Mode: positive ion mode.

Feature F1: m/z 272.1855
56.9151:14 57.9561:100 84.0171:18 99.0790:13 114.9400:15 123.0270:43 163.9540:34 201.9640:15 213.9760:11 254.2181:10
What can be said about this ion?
The ion is C14H26NO4+. This scan alone may not settle the call. Much of the strong signal is not assigned to this ion. Retention 9.1 min.

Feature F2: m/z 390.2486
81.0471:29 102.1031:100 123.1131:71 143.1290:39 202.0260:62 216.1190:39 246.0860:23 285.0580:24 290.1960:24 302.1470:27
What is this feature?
Tentative composition C19H36NO7+. Retention 9.1 min.

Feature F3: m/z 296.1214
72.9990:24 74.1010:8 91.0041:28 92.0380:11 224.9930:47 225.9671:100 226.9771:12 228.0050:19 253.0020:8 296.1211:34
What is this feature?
Tentative composition C17H18N3S+. This scan alone may not settle the call. Much of the strong signal is not assigned to this ion. Retention 9.1 min.

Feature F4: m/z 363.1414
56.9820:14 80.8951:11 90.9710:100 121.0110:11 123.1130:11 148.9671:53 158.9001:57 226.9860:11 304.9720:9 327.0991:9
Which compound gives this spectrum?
Tentative composition C17H24NaO7+. This ion alone may not settle the call. Much of the strong signal is not assigned to this ion. Retention 9.2 min.

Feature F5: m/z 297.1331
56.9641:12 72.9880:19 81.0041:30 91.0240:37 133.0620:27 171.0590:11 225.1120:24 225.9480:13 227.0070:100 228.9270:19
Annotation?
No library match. No confident formula. Retention 9.1 min.

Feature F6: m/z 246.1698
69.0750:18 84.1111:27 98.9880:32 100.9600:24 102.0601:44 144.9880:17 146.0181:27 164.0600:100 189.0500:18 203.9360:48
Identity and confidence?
Tentative composition C12H24NO4+. Much of the strong signal is not assigned to this ion. Retention 9.1 min.

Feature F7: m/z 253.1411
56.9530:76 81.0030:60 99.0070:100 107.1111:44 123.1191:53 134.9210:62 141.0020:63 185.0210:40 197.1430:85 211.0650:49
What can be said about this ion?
Tentative composition C12H22NaO4+. Retention 9.1 min.

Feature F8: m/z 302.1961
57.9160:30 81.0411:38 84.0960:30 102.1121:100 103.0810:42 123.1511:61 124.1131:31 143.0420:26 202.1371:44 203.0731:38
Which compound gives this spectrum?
Tentative composition C15H28NO5+. Much of the strong signal is not assigned to this ion. Retention 9.2 min.

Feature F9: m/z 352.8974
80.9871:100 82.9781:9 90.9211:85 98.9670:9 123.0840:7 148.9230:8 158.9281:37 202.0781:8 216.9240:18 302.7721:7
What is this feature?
Reads as inorganic or metal-containing ion. Confidence 0.65. Retention 9.2 min.

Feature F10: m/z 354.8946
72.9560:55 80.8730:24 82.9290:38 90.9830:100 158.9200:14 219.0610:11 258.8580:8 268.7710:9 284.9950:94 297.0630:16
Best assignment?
Reads as inorganic or metal-containing ion. Confidence 0.65. Retention 9.1 min.

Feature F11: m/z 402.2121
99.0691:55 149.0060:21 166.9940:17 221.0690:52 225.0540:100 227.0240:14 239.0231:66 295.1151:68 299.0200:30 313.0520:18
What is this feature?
Reads as siloxane background ion. This scan alone may not settle the call. Confidence 0.93. Retention 9.1 min.

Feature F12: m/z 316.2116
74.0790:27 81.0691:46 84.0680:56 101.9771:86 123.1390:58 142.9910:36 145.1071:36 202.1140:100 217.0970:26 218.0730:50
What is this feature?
Tentative composition C16H30NO5+. Much of the strong signal is not assigned to this ion. Retention 9.1 min.

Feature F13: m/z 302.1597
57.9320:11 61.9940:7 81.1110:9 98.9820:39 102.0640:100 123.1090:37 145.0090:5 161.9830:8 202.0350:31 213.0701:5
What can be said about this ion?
Tentative composition C14H24NO6+. This scan alone may not settle the call. Much of the strong signal is not assigned to this ion. Retention 9.1 min.

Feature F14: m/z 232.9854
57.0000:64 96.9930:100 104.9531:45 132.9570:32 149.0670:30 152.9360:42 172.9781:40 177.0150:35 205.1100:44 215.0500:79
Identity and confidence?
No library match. No confident formula. Retention 9.2 min.

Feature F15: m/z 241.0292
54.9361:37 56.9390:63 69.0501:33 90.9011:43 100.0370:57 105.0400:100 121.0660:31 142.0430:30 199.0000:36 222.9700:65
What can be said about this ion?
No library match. No confident formula. Retention 9.1 min.

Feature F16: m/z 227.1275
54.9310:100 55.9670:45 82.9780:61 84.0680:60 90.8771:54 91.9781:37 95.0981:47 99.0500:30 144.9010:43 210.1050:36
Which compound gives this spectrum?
The ion is C12H19O4+. This scan alone may not settle the call. Much of the strong signal is not assigned to this ion. Retention 9.1 min.

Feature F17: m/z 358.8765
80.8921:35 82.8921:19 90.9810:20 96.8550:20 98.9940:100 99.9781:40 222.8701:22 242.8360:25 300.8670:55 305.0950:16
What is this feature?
Reads as inorganic or metal-containing ion. Confidence 0.65. Retention 9.1 min.

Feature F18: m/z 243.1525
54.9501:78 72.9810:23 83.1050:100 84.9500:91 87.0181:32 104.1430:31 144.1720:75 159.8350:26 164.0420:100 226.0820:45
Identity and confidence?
Tentative composition C12H23N2OS+. This scan alone may not settle the call. Much of the strong signal is not assigned to this ion. Retention 9.2 min.

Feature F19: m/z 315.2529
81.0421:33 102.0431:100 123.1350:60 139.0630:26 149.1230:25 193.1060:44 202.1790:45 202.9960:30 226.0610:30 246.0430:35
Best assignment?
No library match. No confident formula. Retention 9.1 min.

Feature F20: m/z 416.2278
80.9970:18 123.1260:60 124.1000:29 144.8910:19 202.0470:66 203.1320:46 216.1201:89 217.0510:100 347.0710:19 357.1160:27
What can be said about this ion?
The ion is C20H34NO8+. This scan alone may not settle the call. Much of the strong signal is not assigned to this ion. Retention 9.1 min.

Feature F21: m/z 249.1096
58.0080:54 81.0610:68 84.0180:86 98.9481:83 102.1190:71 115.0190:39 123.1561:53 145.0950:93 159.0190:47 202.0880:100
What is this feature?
The ion is C12H18NaO4+. This ion alone may not settle the call. Much of the strong signal is not assigned to this ion. Retention 9.1 min.

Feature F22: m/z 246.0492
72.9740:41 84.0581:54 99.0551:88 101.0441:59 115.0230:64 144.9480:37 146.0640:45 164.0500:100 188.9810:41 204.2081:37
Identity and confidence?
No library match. No confident formula. Retention 9.2 min.

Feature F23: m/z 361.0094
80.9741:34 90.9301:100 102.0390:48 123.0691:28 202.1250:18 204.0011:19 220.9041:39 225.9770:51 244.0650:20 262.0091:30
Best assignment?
Reads as inorganic or metal-containing ion. This scan alone may not settle the call. Confidence 0.78. Retention 9.1 min.

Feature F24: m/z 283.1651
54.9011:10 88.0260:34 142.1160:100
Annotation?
Tentative composition C14H23N2O4+. This scan alone may not settle the call. Much of the strong signal is not assigned to this ion. Retention 9.1 min.

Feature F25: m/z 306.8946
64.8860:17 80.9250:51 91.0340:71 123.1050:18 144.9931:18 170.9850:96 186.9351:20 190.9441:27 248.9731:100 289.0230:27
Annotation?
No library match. No confident formula. Retention 9.1 min.

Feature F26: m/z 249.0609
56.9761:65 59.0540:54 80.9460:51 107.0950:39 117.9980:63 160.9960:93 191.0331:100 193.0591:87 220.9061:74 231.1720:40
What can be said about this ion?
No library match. No confident formula. Retention 9.1 min.

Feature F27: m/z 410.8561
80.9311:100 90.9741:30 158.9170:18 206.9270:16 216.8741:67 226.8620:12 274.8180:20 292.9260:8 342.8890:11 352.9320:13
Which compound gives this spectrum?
Reads as inorganic or metal-containing ion. Confidence 0.65. Retention 9.1 min.

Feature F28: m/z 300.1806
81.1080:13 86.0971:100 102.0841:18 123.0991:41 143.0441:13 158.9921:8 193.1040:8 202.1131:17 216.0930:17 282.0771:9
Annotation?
Tentative composition C15H26NO5+. Retention 9.2 min.

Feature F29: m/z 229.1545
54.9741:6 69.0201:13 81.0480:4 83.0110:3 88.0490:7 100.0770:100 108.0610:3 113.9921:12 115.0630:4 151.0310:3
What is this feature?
Tentative composition C11H21N2O3+. This scan alone may not settle the call. Retention 9.1 min.

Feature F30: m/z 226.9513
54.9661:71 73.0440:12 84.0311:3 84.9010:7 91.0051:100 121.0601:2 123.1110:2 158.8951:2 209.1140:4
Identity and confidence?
Reads as inorganic or metal-containing ion. This scan alone may not settle the call. Confidence 0.78. Retention 9.2 min.

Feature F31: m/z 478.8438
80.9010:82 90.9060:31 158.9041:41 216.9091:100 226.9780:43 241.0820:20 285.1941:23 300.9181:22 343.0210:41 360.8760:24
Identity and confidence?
Reads as inorganic or metal-containing ion. This scan alone may not settle the call. Confidence 0.77. Retention 9.2 min.

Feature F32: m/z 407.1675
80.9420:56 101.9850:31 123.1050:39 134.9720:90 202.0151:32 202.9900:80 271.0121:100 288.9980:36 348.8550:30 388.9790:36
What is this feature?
Tentative composition C19H28NaO8+. Retention 9.1 min.

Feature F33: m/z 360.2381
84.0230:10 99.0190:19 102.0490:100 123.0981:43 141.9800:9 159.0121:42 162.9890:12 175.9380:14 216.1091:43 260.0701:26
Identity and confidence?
Tentative composition C18H34NO6+. This scan alone may not settle the call. Much of the strong signal is not assigned to this ion. Retention 9.1 min.

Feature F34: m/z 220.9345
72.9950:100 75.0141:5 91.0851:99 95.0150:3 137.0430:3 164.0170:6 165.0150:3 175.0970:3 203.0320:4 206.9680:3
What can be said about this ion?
Reads as siloxane background ion. This scan alone may not settle the call. Confidence 0.93. Retention 9.1 min.

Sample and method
Sample origin: Homo sapiens
MS platform: Orbitrap Eclipse
Preparation in this study: NIST SRM 1950 plasma lipid extract, capillary nanoLC, nanoelectrospray, Orbitrap Eclipse; data-dependent MS/MS acquired in Orbitrap or linear ion trap.
Material: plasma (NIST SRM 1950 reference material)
Method: MS/MS in quadrupole linear ion trap
Data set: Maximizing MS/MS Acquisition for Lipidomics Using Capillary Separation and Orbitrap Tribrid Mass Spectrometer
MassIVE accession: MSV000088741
